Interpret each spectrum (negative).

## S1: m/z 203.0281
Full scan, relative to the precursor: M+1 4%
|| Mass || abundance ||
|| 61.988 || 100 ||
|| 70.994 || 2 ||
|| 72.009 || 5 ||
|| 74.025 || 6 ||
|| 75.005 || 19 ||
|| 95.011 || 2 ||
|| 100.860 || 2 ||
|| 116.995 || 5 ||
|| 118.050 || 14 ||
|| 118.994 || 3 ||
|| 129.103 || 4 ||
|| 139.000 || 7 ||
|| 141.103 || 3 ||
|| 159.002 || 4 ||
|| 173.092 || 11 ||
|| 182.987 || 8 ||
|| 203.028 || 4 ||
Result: No annotation. RT 7.3 min. Collision energy 30.

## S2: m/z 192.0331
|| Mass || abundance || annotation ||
|| 67.976 || 16 ||  ||
|| 75.897 || 17 ||  ||
|| 77.001 || 19 ||  ||
|| 105.001 || 100 || C3H5O2S- (loss of C3H5NO2) ||
|| 120.012 || 99 || C3H6NO2S- (loss of C3H4O2) ||
Result: Likely formula C6H11NO4S ([M-H]-, ion C6H10NO4S-). Likely class: Carboxylic acids and derivatives. (p = 0.89). RT 7.3 min. Collision energy 30.
Structure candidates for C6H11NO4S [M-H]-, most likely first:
- S-(2-Carboxyethyl)-L-cysteine, NC(CSCCC(=O)O)C(=O)O (0.21)
- CC(=O)C(O)SCC(N)C(=O)O (0.04)
- not listed (0.75)

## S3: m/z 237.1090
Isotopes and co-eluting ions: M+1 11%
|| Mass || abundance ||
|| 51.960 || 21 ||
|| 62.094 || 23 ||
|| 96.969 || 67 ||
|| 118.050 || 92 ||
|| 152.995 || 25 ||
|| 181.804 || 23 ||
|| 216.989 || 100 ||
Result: Composition C8H17N2O6-; not identified further. Another ion of the same compound would help confirm this. Much of the strong signal is not assigned to this ion. RT 7.3 min. Collision energy 30.

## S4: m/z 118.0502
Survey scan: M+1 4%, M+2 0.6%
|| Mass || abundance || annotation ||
|| 72.009 || 36 || C2H2NO2- (loss of C2H6O) ||
|| 74.025 || 100 || C2H4NO2- glycinate ||
|| 118.050 || 10 || C4H8NO3- precursor ||
Result: C4H9NO3, seen as [M-H]-; assigned to threonine, CC(O)C(N)C(=O)O. Likely class: Carboxylic acids and derivatives. (p = 0.93). RT 7.3 min. Collision energy 30.
Structure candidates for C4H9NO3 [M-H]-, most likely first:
- threonine, CC(O)C(N)C(=O)O (0.93)
- not listed (0.07)

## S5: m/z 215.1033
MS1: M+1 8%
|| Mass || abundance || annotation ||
|| 72.009 || 9 || C2H2NO2- ||
|| 114.055 || 23 || C5H8NO2- ||
|| 114.901 || 16 ||  ||
|| 118.050 || 17 || C4H8NO3- (loss of C5H7NO) ||
|| 127.087 || 15 || C6H11N2O- (loss of C3H4O3) ||
|| 166.992 || 12 ||  ||
|| 171.077 || 100 || C7H11N2O3- (loss of C2H4O) ||
|| 194.987 || 21 ||  ||
|| 215.104 || 26 || C9H15N2O4- precursor ||
Result: [M-H]- of C9H16N2O4; probably H-thr-pro-oh, CC(O)C(N)C(=O)N1CCCC1C(=O)O or a near isomer. Likely class: Carboxylic acids and derivatives. (p = 0.76). RT 7.3 min. Collision energy 30.
Structure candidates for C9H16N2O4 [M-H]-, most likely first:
- H-thr-pro-oh, CC(O)C(N)C(=O)N1CCCC1C(=O)O (0.76)
- CC(O)C(N)C(=O)OC(=O)C1CCCN1 (0.04)
- not listed (0.20)

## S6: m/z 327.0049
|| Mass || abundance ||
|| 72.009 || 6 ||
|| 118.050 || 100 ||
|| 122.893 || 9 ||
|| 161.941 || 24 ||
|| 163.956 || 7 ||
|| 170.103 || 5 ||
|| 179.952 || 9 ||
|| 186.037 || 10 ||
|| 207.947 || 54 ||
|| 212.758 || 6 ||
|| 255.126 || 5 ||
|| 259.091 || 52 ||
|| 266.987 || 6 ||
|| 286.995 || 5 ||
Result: Unknown. The spectrum may be mixed. RT 7.3 min. Collision energy 30.

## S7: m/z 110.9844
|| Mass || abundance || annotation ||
|| 57.316 || 2 ||  ||
|| 64.851 || 3 ||  ||
|| 72.263 || 2 ||  ||
|| 73.110 || 2 ||  ||
|| 78.959 || 100 || O3P- (loss of CH4O) ||
|| 104.859 || 3 ||  ||
|| 105.341 || 2 ||  ||
Result: Likely formula CH5O4P ([M-H]-, ion CH4O4P-). This scan alone may not settle the call. (p = 0.79). RT 7.4 min. Collision energy 30.
Structure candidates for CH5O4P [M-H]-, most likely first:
- Methyl dihydrogen phosphate, COP(=O)(O)O (0.42)
- (Hydroxymethyl)phosphonic acid, O=P(O)(O)CO (0.13)
- not listed (0.45)

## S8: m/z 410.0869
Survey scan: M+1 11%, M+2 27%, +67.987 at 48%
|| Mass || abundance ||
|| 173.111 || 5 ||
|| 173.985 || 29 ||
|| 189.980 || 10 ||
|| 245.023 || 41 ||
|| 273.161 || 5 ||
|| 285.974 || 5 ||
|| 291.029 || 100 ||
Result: Formula candidates: C13H20N3O10S- (score 0.34, explains 93%). RT 7.3 min. Collision energy 30.

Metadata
MS platform: Thermo Q Exactive HF hybrid Orbitrap
Study design: HEK293T cells transfected with GFP or SCCPDH-Myc were treated with DMSO or the CF corrector VX-445 to probe the off-target SCCPDH. Untargeted metabolomics tests whether SCCPDH overexpression alters amino acid metabolism and whether VX-445 gives opposite changes.
Run type: pooled QC
This injection: chromatography: HILIC; XBridge BEH Amide (100 x 2.1mm,2.5um); material: HEK cells
Title: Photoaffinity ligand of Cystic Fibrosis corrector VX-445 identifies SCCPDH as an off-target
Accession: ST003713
